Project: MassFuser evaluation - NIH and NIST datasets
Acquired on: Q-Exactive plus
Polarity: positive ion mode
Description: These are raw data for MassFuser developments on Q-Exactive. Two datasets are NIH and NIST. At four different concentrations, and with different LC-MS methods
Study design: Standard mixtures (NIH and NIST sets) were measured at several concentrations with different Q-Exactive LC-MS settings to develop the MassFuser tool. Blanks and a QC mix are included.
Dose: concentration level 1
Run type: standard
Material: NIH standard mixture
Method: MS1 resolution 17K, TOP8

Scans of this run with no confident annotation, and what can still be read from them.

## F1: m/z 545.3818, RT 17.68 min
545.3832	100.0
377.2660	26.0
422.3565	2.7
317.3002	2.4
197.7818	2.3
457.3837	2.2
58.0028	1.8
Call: Best ion formula, uncertain: C31H54NaO6+. (p = 0.71).
Fragment ions: m/z 545.3832 C31H54NaO6+ precursor; m/z 422.3565 C30H46O+•; m/z 377.2660 C21H38NaO4+ (C10H16O2 lost)

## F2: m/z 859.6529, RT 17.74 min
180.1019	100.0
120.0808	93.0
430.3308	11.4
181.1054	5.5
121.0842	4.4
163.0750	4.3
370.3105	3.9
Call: A weak lead: FA 18:1 amide of phenylalanine, C27H43NO3, [2M+H]+. This ion alone may not settle the call. (p = 0.64).
Fragment ions: m/z 430.3308 C27H44NO3+; m/z 180.1019 C10H14NO2+; m/z 163.0750 C10H11O2+; m/z 120.0808 C8H10N+

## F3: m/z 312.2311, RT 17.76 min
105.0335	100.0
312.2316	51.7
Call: Ranked ion formulas (unconfirmed): C21H30NO+, score 0.61. The first would be C21H29NO as [M+H]+.

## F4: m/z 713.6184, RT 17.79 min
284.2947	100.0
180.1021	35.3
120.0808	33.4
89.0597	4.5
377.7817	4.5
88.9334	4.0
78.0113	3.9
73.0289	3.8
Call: Ranked ion formulas (unconfirmed): C45H81N2O4+, score 0.54. If C45H81N2O4+: main product ions: 284.2947 C18H38NO+, 180.1021 C10H14NO2+, 120.0808 C8H10N+.

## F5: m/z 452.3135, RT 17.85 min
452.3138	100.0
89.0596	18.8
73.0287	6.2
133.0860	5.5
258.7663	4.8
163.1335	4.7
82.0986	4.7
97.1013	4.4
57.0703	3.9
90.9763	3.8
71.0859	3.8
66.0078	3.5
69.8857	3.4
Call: Probably FA 18:1 amide of phenylalanine, C27H43NO3, as [M+Na]+. This ion alone may not settle the call. (p = 0.86).
Fragment ions: m/z 452.3138 C27H43NNaO3+ precursor; m/z 163.1335 C8H19O3+; m/z 97.1013 C7H13+; m/z 73.0287 C3H5O2+; m/z 71.0859 C5H11+; m/z 57.0703 C4H9+

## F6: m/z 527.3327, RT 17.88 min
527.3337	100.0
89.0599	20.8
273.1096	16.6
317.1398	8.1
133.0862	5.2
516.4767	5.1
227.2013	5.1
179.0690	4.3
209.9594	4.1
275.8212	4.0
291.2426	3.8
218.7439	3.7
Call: Small ions: 133.0862 C6H13O3+, 89.0599 C4H9O2+.

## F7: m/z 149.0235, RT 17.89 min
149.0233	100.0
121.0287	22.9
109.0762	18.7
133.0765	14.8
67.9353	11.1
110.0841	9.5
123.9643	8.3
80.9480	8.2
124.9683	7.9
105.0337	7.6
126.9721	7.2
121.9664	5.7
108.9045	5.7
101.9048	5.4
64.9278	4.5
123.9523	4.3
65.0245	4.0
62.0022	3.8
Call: Best ion formula, uncertain: C8H5O3+.

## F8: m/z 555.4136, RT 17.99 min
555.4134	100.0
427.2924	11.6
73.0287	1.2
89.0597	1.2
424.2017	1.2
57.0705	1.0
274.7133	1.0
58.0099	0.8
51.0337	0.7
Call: Best ion formula, uncertain: C32H56N2NaO4+. This ion alone may not settle the call. (p = 0.75).
Fragment ions: m/z 555.4134 C32H56N2NaO4+ precursor; m/z 427.2924 C24H40N2NaO3+ (C8H16O lost); m/z 73.0287 C3H5O2+; m/z 57.0705 C4H9+

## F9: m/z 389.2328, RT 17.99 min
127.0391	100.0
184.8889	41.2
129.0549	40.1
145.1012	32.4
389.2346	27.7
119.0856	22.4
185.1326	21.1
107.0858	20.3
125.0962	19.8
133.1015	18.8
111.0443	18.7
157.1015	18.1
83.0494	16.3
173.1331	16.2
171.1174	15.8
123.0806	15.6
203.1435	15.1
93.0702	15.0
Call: Best ion formula, uncertain: C23H33O5+. (p = 0.76).
Fragment ions: m/z 389.2346 C23H33O5+ precursor; m/z 203.1435 C14H19O+ (C9H14O4 lost); m/z 185.1326 C14H17+; m/z 173.1331 C13H17+; m/z 171.1174 C13H15+; m/z 157.1015 C12H13+; m/z 145.1012 C11H13+; m/z 133.1015 C10H13+; m/z 129.0549 C6H9O3+; m/z 127.0391 C6H7O3+; m/z 125.0962 C8H13O+; m/z 123.0806 C8H11O+; m/z 119.0856 C9H11+; m/z 111.0443 C6H7O2+; m/z 107.0858 C8H11+; m/z 93.0702 C7H9+; m/z 83.0494 C5H7O+

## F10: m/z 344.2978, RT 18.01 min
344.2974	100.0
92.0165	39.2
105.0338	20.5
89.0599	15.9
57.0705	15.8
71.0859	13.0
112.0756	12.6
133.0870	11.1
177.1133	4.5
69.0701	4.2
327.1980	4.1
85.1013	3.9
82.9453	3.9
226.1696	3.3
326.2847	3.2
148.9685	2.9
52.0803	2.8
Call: Small ions: 89.0599 C4H9O2+, 85.1013 C6H13+, 71.0859 C5H11+, 69.0701 C5H9+, 57.0705 C4H9+.

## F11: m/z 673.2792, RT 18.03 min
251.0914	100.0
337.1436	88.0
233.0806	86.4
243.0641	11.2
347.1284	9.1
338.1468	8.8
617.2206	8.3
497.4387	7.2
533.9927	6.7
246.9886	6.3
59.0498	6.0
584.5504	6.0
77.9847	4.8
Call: Best ion formula, uncertain: C42H41O8+. (p = 0.79).
Fragment ions: m/z 617.2206 C38H33O8+ (C4H8 lost); m/z 347.1284 C22H19O4+; m/z 337.1436 C21H21O4+; m/z 251.0914 C13H15O5+; m/z 243.0641 C14H11O4+; m/z 233.0806 C13H13O4+; m/z 59.0498 C3H7O+

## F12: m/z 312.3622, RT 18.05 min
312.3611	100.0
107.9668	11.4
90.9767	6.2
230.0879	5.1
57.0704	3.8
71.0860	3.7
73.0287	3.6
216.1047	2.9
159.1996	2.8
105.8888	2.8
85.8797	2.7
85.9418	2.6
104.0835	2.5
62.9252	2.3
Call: Small ions: 73.0287 C3H5O2+, 71.0860 C5H11+, 57.0704 C4H9+.

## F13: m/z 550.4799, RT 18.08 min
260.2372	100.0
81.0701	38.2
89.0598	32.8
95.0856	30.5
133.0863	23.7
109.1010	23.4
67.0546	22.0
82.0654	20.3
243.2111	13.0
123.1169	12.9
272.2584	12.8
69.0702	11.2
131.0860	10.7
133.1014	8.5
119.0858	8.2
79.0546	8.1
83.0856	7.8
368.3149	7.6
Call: A weak lead: Cer 34:3;O3, C34H63NO4, [M+H]+. (p = 0.52).
Fragment ions: m/z 368.3149 C22H42NO3+ (C12H22O lost); m/z 272.2584 C16H34NO2+; m/z 260.2372 C18H30N+; m/z 243.2111 C18H27+; m/z 133.1014 C10H13+; m/z 131.0860 C10H11+; m/z 123.1169 C9H15+; m/z 119.0858 C9H11+; m/z 109.1010 C8H13+; m/z 95.0856 C7H11+; m/z 83.0856 C6H11+; m/z 82.0654 C5H8N+; m/z 81.0701 C6H9+; m/z 79.0546 C6H7+; m/z 69.0702 C5H9+; m/z 67.0546 C5H7+

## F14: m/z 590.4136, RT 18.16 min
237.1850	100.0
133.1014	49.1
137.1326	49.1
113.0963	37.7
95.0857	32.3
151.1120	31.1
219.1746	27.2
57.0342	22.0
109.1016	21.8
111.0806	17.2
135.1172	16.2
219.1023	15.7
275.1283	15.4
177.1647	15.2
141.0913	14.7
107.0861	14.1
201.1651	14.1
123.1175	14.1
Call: Small ions: 151.1120 C10H15O+, 141.0913 C8H13O2+, 137.1326 C10H17+, 135.1172 C10H15+, 133.1014 C10H13+, 123.1175 C9H15+, 113.0963 C7H13O+, 111.0806 C7H11O+, 109.1016 C8H13+, 107.0861 C8H11+, 95.0857 C7H11+, 57.0342 C3H5O+.

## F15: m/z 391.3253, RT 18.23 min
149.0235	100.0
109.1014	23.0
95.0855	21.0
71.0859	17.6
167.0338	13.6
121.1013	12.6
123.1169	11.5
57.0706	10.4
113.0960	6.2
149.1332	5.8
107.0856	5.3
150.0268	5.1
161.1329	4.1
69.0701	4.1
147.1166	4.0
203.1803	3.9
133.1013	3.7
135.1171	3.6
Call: Small ions: 149.1332 C11H17+, 123.1169 C9H15+, 121.1013 C9H13+, 109.1014 C8H13+, 107.0856 C8H11+, 95.0855 C7H11+, 71.0859 C5H11+, 57.0706 C4H9+.

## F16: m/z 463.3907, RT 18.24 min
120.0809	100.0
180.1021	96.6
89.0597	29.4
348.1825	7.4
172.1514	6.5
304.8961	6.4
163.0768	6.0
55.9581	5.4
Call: Best ion formula, uncertain: C28H51N2O3+. (p = 0.58).
Fragment ions: m/z 180.1021 C10H14NO2+; m/z 120.0809 C8H10N+

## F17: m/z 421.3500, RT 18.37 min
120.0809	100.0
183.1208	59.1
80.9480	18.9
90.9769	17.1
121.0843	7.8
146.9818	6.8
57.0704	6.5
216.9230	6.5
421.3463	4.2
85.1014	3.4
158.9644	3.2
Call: Small ions: 120.0809 C8H10N+, 57.0704 C4H9+.

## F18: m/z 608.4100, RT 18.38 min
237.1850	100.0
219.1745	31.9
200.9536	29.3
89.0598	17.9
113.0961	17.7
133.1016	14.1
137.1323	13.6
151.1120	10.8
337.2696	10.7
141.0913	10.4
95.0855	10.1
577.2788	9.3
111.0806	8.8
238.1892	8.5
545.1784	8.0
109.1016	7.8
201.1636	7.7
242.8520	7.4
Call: Small ions: 151.1120 C10H15O+, 141.0913 C8H13O2+, 137.1323 C10H17+, 133.1016 C10H13+, 111.0806 C7H11O+, 109.1016 C8H13+, 95.0855 C7H11+, 89.0598 C4H9O2+.

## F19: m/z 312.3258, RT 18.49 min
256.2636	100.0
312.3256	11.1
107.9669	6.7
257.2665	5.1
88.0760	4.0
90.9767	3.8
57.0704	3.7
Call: C20H42NO+; most likely C20H41NO as [M+H]+. No structure assigned. (p = 0.96).
Ranked candidates for C20H41NO [M+H]+: 0.10 Palmitamide, N-isobutyl-, CCCCCCCCCCCCCCCC(=O)NCC(C)C; 0.05 N-butylhexadecanamide, CCCCCCCCCCCCCCCC(=O)NCCCC; 0.85 other
Fragment ions: m/z 312.3256 C20H42NO+ precursor; m/z 256.2636 C16H34NO+ (C4H8 lost); m/z 88.0760 C4H10NO+

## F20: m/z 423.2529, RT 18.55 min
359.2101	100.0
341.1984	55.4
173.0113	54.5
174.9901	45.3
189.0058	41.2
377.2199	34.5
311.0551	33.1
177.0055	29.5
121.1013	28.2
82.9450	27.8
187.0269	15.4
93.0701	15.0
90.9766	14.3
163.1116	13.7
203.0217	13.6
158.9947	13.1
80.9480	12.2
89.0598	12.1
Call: Small ions: 121.1013 C9H13+, 93.0701 C7H9+, 89.0598 C4H9O2+.

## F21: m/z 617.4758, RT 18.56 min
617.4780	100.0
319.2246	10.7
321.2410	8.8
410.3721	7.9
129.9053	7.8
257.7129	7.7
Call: Best ion formula, uncertain: C36H66NaO6+.

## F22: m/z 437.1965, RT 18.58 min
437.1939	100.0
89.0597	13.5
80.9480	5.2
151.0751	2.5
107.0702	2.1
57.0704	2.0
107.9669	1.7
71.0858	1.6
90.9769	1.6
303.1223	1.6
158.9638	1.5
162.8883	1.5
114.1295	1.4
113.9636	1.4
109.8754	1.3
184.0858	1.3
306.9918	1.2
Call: Small ions: 107.0702 C4H11O3+, 89.0597 C4H9O2+, 71.0858 C5H11+, 57.0704 C4H9+.

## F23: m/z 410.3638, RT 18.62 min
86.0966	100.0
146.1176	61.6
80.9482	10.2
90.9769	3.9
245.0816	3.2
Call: C25H48NO3+; most likely C25H47NO3 as [M+H]+. No structure assigned. Class: Carboxylic acids and derivatives. (p = 0.77).
Fragment ions: m/z 146.1176 C7H16NO2+; m/z 86.0966 C5H12N+

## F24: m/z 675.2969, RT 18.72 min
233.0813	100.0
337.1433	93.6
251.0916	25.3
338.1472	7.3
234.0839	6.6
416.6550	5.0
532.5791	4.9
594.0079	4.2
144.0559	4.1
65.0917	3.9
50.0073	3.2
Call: Ranked ion formulas (unconfirmed): C30H47N2O15+, score 0.09.

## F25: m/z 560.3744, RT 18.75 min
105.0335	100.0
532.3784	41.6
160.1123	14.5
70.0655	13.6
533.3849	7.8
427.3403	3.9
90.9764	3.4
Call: Precursor loses CO to 532.3784. Small ions: 160.1123 C11H14N+, 70.0655 C4H8N+. Ranked ion formulas (unconfirmed): C36H50NO4+, score 0.29.
